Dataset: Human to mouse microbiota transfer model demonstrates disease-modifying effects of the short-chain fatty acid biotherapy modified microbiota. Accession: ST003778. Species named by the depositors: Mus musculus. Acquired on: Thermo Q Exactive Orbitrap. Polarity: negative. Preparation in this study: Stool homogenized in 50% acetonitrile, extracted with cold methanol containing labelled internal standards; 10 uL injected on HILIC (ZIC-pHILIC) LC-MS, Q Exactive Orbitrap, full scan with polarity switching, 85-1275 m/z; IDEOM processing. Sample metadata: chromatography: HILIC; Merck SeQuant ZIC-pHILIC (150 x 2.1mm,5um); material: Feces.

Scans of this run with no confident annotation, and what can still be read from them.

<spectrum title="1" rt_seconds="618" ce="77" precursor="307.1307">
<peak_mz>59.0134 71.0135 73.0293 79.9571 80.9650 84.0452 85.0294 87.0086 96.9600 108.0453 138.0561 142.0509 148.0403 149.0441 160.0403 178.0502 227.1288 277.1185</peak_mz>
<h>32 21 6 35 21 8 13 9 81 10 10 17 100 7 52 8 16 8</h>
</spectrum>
Fragments with one fitting formula: 142.0509 C6H8NO3-, 138.0561 C7H8NO2-, 108.0453 C6H6NO-, 87.0086 C3H3O3-, 85.0294 C4H5O2-, 84.0452 C4H6NO-, 73.0293 C3H5O2-, 71.0135 C3H3O2-, 59.0134 C2H3O2-. The spectrum may be mixed.

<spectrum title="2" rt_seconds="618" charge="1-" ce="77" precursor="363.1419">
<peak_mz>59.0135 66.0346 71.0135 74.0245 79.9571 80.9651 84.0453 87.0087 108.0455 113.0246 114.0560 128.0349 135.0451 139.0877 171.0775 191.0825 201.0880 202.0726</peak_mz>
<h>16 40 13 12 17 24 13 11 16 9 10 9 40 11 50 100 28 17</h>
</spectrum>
Tentative formulas, best first: C15H27N2O4S2-, score 0.34; C15H19N6O5-, score 0.14; C14H23N2O9-, score 0.13. Fragments with one fitting formula: 171.0775 C7H11N2O3-, 139.0877 C7H11N2O-, 128.0349 C5H6NO3-, 114.0560 C5H8NO2-, 113.0246 C5H5O3-, 108.0455 C6H6NO-, 87.0087 C3H3O3-, 84.0453 C4H6NO-, 74.0245 C2H4NO2-, 71.0135 C3H3O2-, 66.0346 C4H4N-, 59.0135 C2H3O2-. The spectrum may be mixed.

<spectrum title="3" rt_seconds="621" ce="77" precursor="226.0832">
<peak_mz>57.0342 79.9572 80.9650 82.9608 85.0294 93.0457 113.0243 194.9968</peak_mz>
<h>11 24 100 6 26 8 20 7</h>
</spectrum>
The ion is C9H12N3O4-. Much of the strong signal is not assigned to this ion.

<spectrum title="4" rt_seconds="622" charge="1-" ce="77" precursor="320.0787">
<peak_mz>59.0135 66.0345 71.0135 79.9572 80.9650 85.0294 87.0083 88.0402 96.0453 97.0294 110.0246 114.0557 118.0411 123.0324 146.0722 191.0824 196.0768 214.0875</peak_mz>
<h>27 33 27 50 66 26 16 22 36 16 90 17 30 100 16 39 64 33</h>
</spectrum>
Fragments with one fitting formula: 146.0722 C8H8N3-, 118.0411 C6H4N3-, 114.0557 C5H8NO2-, 110.0246 C5H4NO2-, 97.0294 C5H5O2-, 96.0453 C5H6NO-, 88.0402 C3H6NO2-, 87.0083 C3H3O3-, 85.0294 C4H5O2-, 71.0135 C3H3O2-, 66.0345 C4H4N-, 59.0135 C2H3O2-.

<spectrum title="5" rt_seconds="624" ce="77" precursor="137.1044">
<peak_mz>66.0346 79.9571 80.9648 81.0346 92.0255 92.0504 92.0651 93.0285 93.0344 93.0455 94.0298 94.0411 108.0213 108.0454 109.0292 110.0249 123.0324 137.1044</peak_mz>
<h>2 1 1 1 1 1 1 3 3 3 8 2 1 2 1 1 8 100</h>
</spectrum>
Unassigned.

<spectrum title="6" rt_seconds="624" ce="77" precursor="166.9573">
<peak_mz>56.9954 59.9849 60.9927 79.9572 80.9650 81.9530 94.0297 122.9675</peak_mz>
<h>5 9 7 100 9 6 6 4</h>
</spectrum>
Likely inorganic or metal-containing ion.

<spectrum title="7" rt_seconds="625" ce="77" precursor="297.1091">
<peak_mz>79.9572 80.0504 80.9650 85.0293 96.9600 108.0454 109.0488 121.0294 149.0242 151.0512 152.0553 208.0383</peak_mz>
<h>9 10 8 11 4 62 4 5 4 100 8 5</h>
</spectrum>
Ion formula probably C13H17N2O6-.
Peaks:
80.0504 = C5H6N-
85.0293 = C4H5O2-
108.0454 = C6H6NO-
121.0294 = C7H5O2-
149.0242 = C8H5O3-
151.0512 = C7H7N2O2-

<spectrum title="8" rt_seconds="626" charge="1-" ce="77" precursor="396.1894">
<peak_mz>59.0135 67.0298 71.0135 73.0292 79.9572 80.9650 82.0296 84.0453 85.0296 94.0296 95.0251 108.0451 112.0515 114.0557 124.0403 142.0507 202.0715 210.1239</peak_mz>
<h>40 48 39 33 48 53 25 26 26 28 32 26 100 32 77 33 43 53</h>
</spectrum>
Fragments with one fitting formula: 142.0507 C6H8NO3-, 124.0403 C6H6NO2-, 114.0557 C5H8NO2-, 112.0515 C4H6N3O-, 108.0451 C6H6NO-, 95.0251 C4H3N2O-, 94.0296 C5H4NO-, 85.0296 C4H5O2-, 84.0453 C4H6NO-, 82.0296 C4H4NO-, 73.0292 C3H5O2-, 71.0135 C3H3O2-, 67.0298 C3H3N2-, 59.0135 C2H3O2-.
